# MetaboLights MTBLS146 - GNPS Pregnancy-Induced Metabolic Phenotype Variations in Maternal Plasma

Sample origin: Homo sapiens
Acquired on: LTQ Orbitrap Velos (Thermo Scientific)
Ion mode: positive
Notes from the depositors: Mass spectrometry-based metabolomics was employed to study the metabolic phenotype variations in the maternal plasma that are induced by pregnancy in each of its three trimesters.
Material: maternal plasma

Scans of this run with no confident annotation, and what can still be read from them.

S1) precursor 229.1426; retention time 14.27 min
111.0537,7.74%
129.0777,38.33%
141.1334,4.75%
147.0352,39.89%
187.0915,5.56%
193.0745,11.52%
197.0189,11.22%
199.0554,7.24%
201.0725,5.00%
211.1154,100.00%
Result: Best ion formula, uncertain: C12H21O4+. A better scan would help confirm this. Some main peaks are unassigned, so the spectrum may be mixed.

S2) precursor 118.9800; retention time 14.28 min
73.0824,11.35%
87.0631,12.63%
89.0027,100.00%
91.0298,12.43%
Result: Likely inorganic or metal-containing ion. A better scan would help confirm this.

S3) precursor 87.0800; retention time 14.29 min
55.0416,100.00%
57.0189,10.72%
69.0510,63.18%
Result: Ion formula C5H11O+; adduct and structure open. A better scan would help confirm this. Some main peaks are unassigned, so the spectrum may be mixed.
